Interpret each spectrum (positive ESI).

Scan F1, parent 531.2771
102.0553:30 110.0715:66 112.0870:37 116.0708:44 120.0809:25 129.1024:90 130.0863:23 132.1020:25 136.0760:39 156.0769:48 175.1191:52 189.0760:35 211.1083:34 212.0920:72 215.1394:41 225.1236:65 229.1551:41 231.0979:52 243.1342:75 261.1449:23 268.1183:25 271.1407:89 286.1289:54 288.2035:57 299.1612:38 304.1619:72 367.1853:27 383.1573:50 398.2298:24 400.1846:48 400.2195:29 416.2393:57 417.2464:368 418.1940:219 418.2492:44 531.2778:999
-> Candidate ion formulas, none certain: C22H39N6O9+ 0.16. Small ions: 156.0769 C6H10N3O2+, 136.0760 C8H10NO+, 132.1020 C6H14NO2+, 130.0863 C6H12NO2+, 116.0708 C5H10NO2+, 112.0870 C5H10N3+, 110.0715 C5H8N3+, 102.0553 C4H8NO2+. It comes off at 2.3 min.

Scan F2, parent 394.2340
120.0809:60 136.0759:44[C8H10NO+] 165.0549:39 166.0865:77[C9H12NO2+] 182.0815:100[C9H12NO3+] 183.1131:48[C9H15N2O2+] 185.1651:999[C10H21N2O+] 186.1685:63 201.1236:79[C9H17N2O3+] 213.1600:228[C11H21N2O2+] 281.1500:60[C14H21N2O4+]
-> [M+H]+ of C20H31N3O5; a weak lead is Val-Leu-Tyr, CC(C)CC(NC(=O)C(N)C(C)C)C(=O)NC(Cc1ccc(O)cc1)C(=O)O or something close to it. Likely class: Polypeptides. It comes off at 2.3 min.

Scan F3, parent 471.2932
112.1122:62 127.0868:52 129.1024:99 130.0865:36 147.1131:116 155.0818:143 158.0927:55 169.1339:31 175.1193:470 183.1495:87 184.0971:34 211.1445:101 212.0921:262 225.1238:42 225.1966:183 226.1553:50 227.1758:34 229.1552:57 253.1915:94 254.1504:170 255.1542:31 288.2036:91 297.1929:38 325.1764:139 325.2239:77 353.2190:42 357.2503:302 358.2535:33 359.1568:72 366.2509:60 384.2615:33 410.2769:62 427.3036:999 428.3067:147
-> Candidate ion formulas, none certain: C21H39N6O6+ 0.16. Losses from the precursor: CO2 to 427.3036. Small ions: 158.0927 C6H12N3O2+, 155.0818 C7H11N2O2+, 147.1131 C6H15N2O2+, 127.0868 C6H11N2O+, 112.1122 C7H14N+. It comes off at 2.3 min.

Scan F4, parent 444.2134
129.1024:63 136.0759:999[C8H10NO+] 137.0792:52 229.1551:67[C11H21N2O3+] 267.0980:30 281.1501:159[C14H21N2O4+] 285.1449:120[C13H21N2O5+] 299.1395:801[C17H19N2O3+] 300.1429:99 315.1192:31 327.1344:55[C18H19N2O4+] 331.1505:82 335.1606:73[C17H23N2O5+] 381.1664:88 399.1766:32
-> [M+H]+ of C23H29N3O6; a weak lead is Tyr-Tyr-Val, CC(C)C(NC(=O)C(Cc1ccc(O)cc1)NC(=O)C(N)Cc1ccc(O)cc1)C(=O)O or something close to it. It comes off at 2.3 min.
Ranked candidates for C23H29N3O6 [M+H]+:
  Tyr-Tyr-Val, CC(C)C(NC(=O)C(Cc1ccc(O)cc1)NC(=O)C(N)Cc1ccc(O)cc1)C(=O)O (0.53)
  something else (0.47)

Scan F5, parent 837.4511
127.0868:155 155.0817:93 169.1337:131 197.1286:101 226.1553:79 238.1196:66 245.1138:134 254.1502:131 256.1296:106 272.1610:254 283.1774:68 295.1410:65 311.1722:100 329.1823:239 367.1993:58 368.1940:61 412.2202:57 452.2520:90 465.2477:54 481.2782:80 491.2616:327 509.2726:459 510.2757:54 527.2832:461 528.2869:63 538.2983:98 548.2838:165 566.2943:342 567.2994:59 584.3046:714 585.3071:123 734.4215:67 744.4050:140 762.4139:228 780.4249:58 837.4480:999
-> Small ions: 169.1337 C9H17N2O+, 155.0817 C7H11N2O2+, 127.0868 C6H11N2O+. It comes off at 2.3 min.

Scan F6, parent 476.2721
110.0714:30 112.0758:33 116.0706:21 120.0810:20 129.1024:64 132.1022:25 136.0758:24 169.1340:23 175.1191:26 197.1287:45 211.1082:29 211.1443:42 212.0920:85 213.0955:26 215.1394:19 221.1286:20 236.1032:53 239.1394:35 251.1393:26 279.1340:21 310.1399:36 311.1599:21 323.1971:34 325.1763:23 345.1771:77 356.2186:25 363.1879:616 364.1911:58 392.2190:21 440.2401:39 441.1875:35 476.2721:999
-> Small ions: 112.0758 C6H10NO+. It comes off at 2.3 min.

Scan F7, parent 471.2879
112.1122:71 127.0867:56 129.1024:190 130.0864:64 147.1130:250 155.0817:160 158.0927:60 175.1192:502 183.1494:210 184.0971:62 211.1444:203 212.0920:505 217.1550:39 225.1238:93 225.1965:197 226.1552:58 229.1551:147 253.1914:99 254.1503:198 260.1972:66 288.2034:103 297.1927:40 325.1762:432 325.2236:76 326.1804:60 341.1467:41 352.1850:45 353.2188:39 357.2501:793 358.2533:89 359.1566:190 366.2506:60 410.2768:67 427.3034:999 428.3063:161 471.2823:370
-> Small ions: 158.0927 C6H12N3O2+, 155.0817 C7H11N2O2+, 147.1130 C6H15N2O2+, 130.0864 C6H12NO2+, 127.0867 C6H11N2O+, 112.1122 C7H14N+. It comes off at 2.3 min.

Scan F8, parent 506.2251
110.0714:53[C5H8N3+] 120.0811:48 128.0821:253[C5H10N3O+] 129.1024:75 164.1073:76[C10H14NO+] 194.1178:76[C11H16NO2+] 196.1336:89[C11H18NO2+] 199.1808:141[C11H23N2O+] 212.1285:122[C11H18NO3+] 227.1758:126[C12H23N2O2+] 229.1552:51[C11H21N2O3+] 230.1391:243[C11H20NO4+] 248.1499:93 277.1916:595[C16H25N2O2+] 278.1948:51 279.2072:106[C16H27N2O2+] 289.1915:156[C17H25N2O2+] 305.1864:574[C17H25N2O3+] 306.1899:45 307.2021:282[C17H27N2O3+] 309.1812:68[C16H25N2O4+] 317.1863:217[C18H25N2O3+] 325.2128:357[C17H29N2O4+] 335.1971:186[C18H27N2O4+] 343.2234:152 353.2073:111[C18H29N2O5+] 371.2189:51 392.1931:95[C18H26N5O5+] 404.2553:79 422.2656:592 423.2684:73 434.2658:233 447.1768:56[C22H27N2O8+] 452.2762:382 453.2794:45 506.2253:999[precursor]
-> C23H32N5O8+; most likely C23H31N5O8 as [M+H]+. No structure assigned. This scan alone may not settle the call. It comes off at 2.3 min.

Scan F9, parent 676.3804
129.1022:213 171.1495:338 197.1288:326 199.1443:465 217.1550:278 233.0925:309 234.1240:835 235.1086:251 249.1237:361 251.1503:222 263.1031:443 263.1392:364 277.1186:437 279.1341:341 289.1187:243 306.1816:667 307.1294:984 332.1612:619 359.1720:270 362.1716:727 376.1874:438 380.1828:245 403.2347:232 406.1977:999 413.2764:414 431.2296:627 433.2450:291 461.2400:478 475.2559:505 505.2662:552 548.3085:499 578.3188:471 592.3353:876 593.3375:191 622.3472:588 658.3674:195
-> Candidate ion formulas, none certain: C35H54N3O10+ 0.38. Losses from the precursor: 3 H2O to 622.3472. Small ions: 171.1495 C9H19N2O+. It comes off at 2.4 min.

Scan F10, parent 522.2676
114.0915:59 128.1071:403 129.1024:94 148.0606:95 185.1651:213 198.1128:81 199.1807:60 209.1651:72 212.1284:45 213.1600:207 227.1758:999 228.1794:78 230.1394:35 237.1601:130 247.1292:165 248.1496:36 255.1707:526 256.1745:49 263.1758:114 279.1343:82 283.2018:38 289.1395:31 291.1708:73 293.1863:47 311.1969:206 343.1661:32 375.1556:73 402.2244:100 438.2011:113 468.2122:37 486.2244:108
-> Small ions: 148.0606 C5H10NO4+, 128.1071 C7H14NO+, 114.0915 C6H12NO+. It comes off at 2.4 min.

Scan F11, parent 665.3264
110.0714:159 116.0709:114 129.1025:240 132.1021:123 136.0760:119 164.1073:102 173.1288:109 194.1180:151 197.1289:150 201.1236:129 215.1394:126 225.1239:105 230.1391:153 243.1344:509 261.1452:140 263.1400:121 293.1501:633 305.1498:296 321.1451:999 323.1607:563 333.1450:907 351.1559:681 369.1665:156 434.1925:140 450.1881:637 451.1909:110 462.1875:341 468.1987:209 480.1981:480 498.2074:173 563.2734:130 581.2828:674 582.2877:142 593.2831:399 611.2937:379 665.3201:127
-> Losses from the precursor: 3 H2O to 611.2937. Small ions: 173.1288 C8H17N2O2+, 164.1073 C10H14NO+, 136.0760 C8H10NO+, 132.1021 C6H14NO2+, 116.0709 C5H10NO2+, 110.0714 C5H8N3+. It comes off at 2.4 min.

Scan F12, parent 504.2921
129.1024:50 164.1072:58[C10H14NO+] 178.1228:34 183.1495:39 194.1179:60[C11H16NO2+] 209.1287:66[C11H17N2O2+] 211.1443:45[C11H19N2O2+] 212.1285:46[C11H18NO3+] 215.1393:56[C10H19N2O3+] 229.1551:191[C11H21N2O3+] 230.1391:302[C11H20NO4+] 243.1343:117[C11H19N2O4+] 248.1495:79[C11H22NO5+] 261.1599:127[C15H21N2O2+] 289.1551:61 291.1708:77 297.1812:36 301.1549:38 307.1659:36 309.1813:140[C16H25N2O4+] 319.1660:39 337.1761:65 342.2393:74[C17H32N3O4+] 355.1867:91[C17H27N2O6+] 420.2499:999[C22H34N3O5+] 421.2532:177 432.2498:63[C23H34N3O5+] 450.2605:312[C23H36N3O6+] 451.2642:51 468.2712:739[C23H38N3O7+] 469.2742:130 486.2820:78[C23H40N3O8+]
-> Tentative composition C23H42N3O9+. It comes off at 2.4 min.

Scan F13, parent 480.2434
110.0714:379[C5H8N3+] 116.0708:40 120.0809:41 129.1024:196 136.0759:43[C8H10NO+] 156.0770:999[C6H10N3O2+] 157.0802:51 159.1131:68[C7H15N2O2+] 164.1072:36 184.0970:71[C9H14NO3+] 187.1079:85[C8H15N2O3+] 201.1236:141[C9H17N2O3+] 205.0973:46[C11H13N2O2+] 210.0916:38 212.0920:468[C10H14NO4+] 223.1557:235[C11H19N4O+] 229.1186:54[C10H17N2O4+] 229.1550:97[C11H21N2O3+] 230.1394:53 251.1507:297[C12H19N4O2+] 252.1545:87 258.1126:41[C15H16NO3+] 269.1615:66[C12H21N4O3+] 283.1083:59 301.1550:45[C17H21N2O3+] 318.1822:47[C17H24N3O3+] 325.1765:90[C16H25N2O5+] 337.1874:63[C16H25N4O4+] 366.1633:74 366.2141:151[C17H28N5O4+] 396.1924:361 397.1956:64 408.1928:50 426.2030:97 444.2133:113 480.2458:186[precursor]
-> Tentative composition C22H34N5O7+. It comes off at 2.4 min.

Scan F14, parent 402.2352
110.0714:32 112.0871:59[C5H10N3+] 116.0708:59[C5H10NO2+] 132.1021:37 140.0820:44[C6H10N3O+] 175.1192:185[C6H15N4O2+] 189.0760:60[C8H13O5+] 211.1080:54[C10H15N2O3+] 215.1395:40[C10H19N2O3+] 236.1033:73 242.1389:38 254.1139:58[C11H16N3O4+] 270.1340:51[C13H20NO5+] 271.1406:153[C11H19N4O4+] 271.1768:82[C12H23N4O3+] 288.2034:547[C12H26N5O3+] 289.1511:962[C11H21N4O5+] 289.2065:58 290.1547:79 311.1607:57[C15H23N2O5+] 385.1968:37 402.2354:999[precursor]
-> Tentative composition C17H32N5O6+. It comes off at 2.4 min.

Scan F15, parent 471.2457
102.0551:92[C4H8NO2+] 110.0714:61[C5H8N3+] 116.0709:38 120.0809:51 129.1024:185 130.0501:176[C5H8NO3+] 130.0864:78[C6H12NO2+] 147.1130:211[C6H15N2O2+] 148.0606:999[C5H10NO4+] 175.1192:117[C6H15N4O2+] 183.1494:178[C10H19N2O+] 184.0972:89[C9H14NO3+] 197.1288:190[C10H17N2O2+] 211.1083:40[C10H15N2O3+] 211.1444:167[C11H19N2O2+] 212.0921:706[C10H14NO4+] 225.1238:176[C11H17N2O3+] 229.1190:66[C10H17N2O4+] 229.1551:241[C11H21N2O3+] 243.1341:37 247.1292:598[C10H19N2O5+] 248.1329:45 256.0822:43[C11H14NO6+] 260.1974:56[C12H26N3O3+] 261.1451:60[C11H21N2O5+] 288.2041:52 292.1184:36 296.1973:102[C15H26N3O3+] 310.1277:40 324.1925:109[C16H26N3O4+] 325.1763:296[C16H25N2O5+] 357.2267:36 357.2501:595[C17H33N4O4+] 358.2534:66 359.1569:81[C14H23N4O7+] 427.3033:155
-> C21H35N4O8+; most likely C21H34N4O8 as [M+H]+. No structure assigned. It comes off at 2.4 min.

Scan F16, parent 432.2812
102.0551:65 110.0715:43 116.0707:30 120.0808:42 129.1024:62 131.0704:33 132.1021:51 133.0861:999[C6H13O3+] 134.0894:32 136.0758:33 142.0865:103 172.0607:37 177.1124:269[C8H17O4+] 214.1077:35 221.1387:44[C10H21O5+] 243.1342:72 244.0821:36 343.1324:59 415.2545:120[C18H39O10+]
-> [M+NH4]+ of C18H38O10; probably Nonaethylene glycol, OCCOCCOCCOCCOCCOCCOCCOCCOCCO or a near isomer. It comes off at 2.4 min.
Ranked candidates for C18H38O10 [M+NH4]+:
  Nonaethylene glycol, OCCOCCOCCOCCOCCOCCOCCOCCOCCO (0.36)
  something else (0.64)

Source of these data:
Instrument: Q Exactive
Sample metadata: method: C18 reverse phase, positive mode, Q Exactive; run type: medium control; extract: methanol-water (1:1)
Data set: Populus trees 153 microbial isolates
MassIVE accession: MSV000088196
